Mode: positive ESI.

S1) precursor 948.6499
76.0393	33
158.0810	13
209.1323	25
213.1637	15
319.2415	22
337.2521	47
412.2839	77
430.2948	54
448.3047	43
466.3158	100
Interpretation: [2M+NH4]+ of C26H43NO6, probably glycocholic acid, CC(CCC(=O)NCC(=O)O)C1CCC2C3C(O)CC4CC(O)CCC4(C)C3CC(O)C12C. Another ion of the same compound would help confirm this. Confidence 0.71. Observed at 341 s.
Peak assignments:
  76.0393 = C2H6NO2+
  158.0810 = C7H12NO3+ from *C(C)CCC(=O)NCC(=O)O
  209.1323 = C16H17+
  213.1637 = C16H21+
  319.2415 = C24H31+
  337.2521 = C24H33O+
  412.2839 = C26H38NO3+
  430.2948 = C26H40NO4+
  448.3047 = C26H42NO5+
  466.3158 = C26H44NO6+

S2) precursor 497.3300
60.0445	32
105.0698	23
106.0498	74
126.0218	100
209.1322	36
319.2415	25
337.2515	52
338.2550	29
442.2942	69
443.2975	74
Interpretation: The ion is C27H46NO7+. Likely class: Steroids and steroid derivatives. What was isolated is the M+1 isotope of that ion. Confidence 0.95. Observed at 332 s.

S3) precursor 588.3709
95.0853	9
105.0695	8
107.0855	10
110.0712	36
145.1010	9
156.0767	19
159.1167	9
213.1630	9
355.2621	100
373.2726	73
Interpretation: The ion is C30H54NO10+. Some main peaks are unassigned, so the spectrum may be mixed. Observed at 340 s.

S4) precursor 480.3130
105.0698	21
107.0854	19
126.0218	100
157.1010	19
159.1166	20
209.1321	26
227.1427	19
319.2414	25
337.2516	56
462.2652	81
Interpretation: Likely formula C27H45NO4S ([M+H]+, ion C27H46NO4S+). This scan alone may not settle the call. Confidence 0.91. Observed at 333 s.
Candidates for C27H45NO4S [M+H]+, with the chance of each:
  CSCCNC(=O)CCC(C)C1CCC2C3C(O)CC4CC(O)CCC4(C)C3CC(=O)C12C (in silico) 10%
  not listed 90%
Peak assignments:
  105.0698 = C8H9+
  107.0854 = C8H11+
  126.0218 = C2H8NO3S+
  157.1010 = C12H13+
  159.1166 = C12H15+
  209.1321 = C16H17+
  227.1427 = C16H19O+
  319.2414 = C24H31+
  337.2516 = C24H33O+

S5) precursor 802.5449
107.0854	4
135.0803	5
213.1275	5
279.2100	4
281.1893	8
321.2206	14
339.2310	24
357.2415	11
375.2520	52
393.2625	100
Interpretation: Tentative composition C46H76NO10+. Another ion of the same compound would help confirm this. Confidence 0.55. Observed at 328 s.
Peak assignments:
  107.0854 = C8H11+
  135.0803 = C9H11O+
  213.1275 = C15H17O+
  279.2100 = C21H27+
  281.1893 = C20H25O+
  321.2206 = C23H29O+
  339.2310 = C23H31O2+
  357.2415 = C23H33O3+
  375.2520 = C23H35O4+
  393.2625 = C23H37O5+

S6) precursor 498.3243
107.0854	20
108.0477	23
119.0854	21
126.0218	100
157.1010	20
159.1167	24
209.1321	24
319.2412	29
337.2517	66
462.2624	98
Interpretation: Tentative composition C27H48NO5S+. Confidence 0.55. Observed at 331 s.
Candidates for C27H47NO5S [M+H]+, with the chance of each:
  CC(CCC(=O)NCCS(=O)(=O)O)C1CCC2C3CC(C)C4CC(O)CCC4(C)C3CCC12C 5%
  CC1CCC2(C)C(C1)CC(O)C1C2CCC2(C)C(C(C)CCC(=O)NCCS(=O)(=O)O)CCC12 4%
  COC1CCC2(C)C(CCC3C2CCC2(C)C(C(C)CCC(=O)NCCS(=O)(=O)O)CCC32)C1 (in silico) 4%
  CC1CC2CC(O)CCC2(C)C2CCC3(C)C(C(C)CCC(=O)NCCS(=O)(=O)O)CCC3C12 (in silico) 4%
  CC(CCC(=O)NCCS(=O)(=O)O)C1CCC2C1(C)CCC1C3(C)CCCCC3CC(O)C12C 4%
  not listed 79%
Peak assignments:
  107.0854 = C8H11+
  108.0477 = C3H10NOS+
  119.0854 = C9H11+
  126.0218 = C2H8NO3S+
  157.1010 = C12H13+
  159.1167 = C12H15+
  209.1321 = C16H17+
  319.2412 = C24H31+
  337.2517 = C24H33O+

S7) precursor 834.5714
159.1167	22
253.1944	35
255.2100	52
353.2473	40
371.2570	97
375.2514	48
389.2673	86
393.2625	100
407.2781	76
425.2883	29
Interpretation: Fragments with one fitting formula: 159.1167 C12H15+. No confident formula. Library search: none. Observed at 328 s.

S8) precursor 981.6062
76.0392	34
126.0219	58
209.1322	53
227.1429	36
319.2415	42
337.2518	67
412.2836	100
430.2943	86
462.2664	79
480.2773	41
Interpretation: Tentative composition C54H90N2NaO8S2+. Another ion of the same compound would help confirm this. Confidence 0.72. Observed at 340 s.
Peak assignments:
  76.0392 = C2H6NO2+
  126.0219 = C2H8NO3S+
  480.2773 = C26H42NO5S+

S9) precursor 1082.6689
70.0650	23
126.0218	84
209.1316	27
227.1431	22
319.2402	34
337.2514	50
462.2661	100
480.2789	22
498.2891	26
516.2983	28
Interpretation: Fragments with one fitting formula: 70.0650 C4H8N+. Possible markers: 70.0650 (proline immonium). No confident formula. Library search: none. Observed at 333 s.

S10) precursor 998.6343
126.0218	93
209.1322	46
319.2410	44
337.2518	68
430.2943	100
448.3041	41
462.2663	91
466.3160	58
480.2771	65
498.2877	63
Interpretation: No confident formula. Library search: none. Observed at 339 s.

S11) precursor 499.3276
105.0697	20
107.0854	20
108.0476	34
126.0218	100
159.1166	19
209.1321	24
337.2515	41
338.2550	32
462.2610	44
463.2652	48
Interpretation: Likely formula C27H47NO5S ([M+H]+, ion C27H48NO5S+). Likely class: Steroids and steroid derivatives. What was isolated is the M+1 isotope of that ion. Confidence 0.86. Observed at 331 s.

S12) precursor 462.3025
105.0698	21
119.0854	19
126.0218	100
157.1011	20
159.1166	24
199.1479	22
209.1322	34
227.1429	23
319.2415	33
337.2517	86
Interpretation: Ranked ion formulas (unconfirmed): C27H44NO3S+ 0.86. The first would be C27H43NO3S as [M+H]+. Assuming C27H44NO3S+: assigned ions: 337.2517 C24H33O+, 319.2415 C24H31+, 227.1429 C16H19O+, 209.1322 C16H17+, 199.1479 C15H19+, 159.1166 C12H15+, 157.1011 C12H13+, 126.0218 C2H8NO3S+, 119.0854 C9H11+, 105.0698 C8H9+. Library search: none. Observed at 333 s.

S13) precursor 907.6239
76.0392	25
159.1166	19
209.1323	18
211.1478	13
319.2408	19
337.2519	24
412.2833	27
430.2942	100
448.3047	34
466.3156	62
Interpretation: Tentative composition C50H87N2O12+. Another ion of the same compound would help confirm this. Confidence 0.71. Observed at 338 s.
Peak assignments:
  76.0392 = C2H6NO2+
  159.1166 = C12H15+
  209.1323 = C16H17+
  211.1478 = C16H19+
  319.2408 = C24H31+
  337.2519 = C24H33O+
  412.2833 = C26H38NO3+
  430.2942 = C26H40NO4+
  448.3047 = C26H42NO5+
  466.3156 = C26H44NO6+

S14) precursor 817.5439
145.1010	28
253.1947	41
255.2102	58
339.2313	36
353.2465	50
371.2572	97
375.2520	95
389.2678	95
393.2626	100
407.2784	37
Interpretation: Fragments with one fitting formula: 145.1010 C11H13+. No confident formula. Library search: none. Observed at 327 s.

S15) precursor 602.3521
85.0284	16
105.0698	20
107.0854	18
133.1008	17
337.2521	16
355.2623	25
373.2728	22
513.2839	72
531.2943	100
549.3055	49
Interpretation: Tentatively choloyl-24-O-(beta-glucuronate), CC(CCC(=O)OC1OC(C(=O)O)C(O)C(O)C1O)C1CCC2C3C(O)CC4CC(O)CCC4(C)C3CC(O)C12C or a related isomer (C30H48O11, [M+NH4]+). Confidence 0.52. Observed at 333 s.
Candidates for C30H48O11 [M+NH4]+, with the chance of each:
  choloyl-24-O-(beta-glucuronate), CC(CCC(=O)OC1OC(C(=O)O)C(O)C(O)C1O)C1CCC2C3C(O)CC4CC(O)CCC4(C)C3CC(O)C12C 16%
  Cholic acid glucuronide, CC(CCC(=O)O)C1CCC2C3C(O)CC4CC(OC5OC(C(=O)O)C(O)C(O)C5O)CCC4(C)C3CC(O)C12C 5%
  not listed 79%
Peak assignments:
  85.0284 = C4H5O2+
  105.0698 = C8H9+
  107.0854 = C8H11+
  373.2728 = C24H37O3+
  513.2839 = C30H41O7+ (loss of H11NO4)
  531.2943 = C30H43O8+ (loss of H9NO3)
  549.3055 = C30H45O9+ (loss of 2 H2O + NH3)

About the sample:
Source: Mus musculus
MS platform: Q Exactive
Run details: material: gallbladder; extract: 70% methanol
Data set: BAAT knockout mouse metabolome
MassIVE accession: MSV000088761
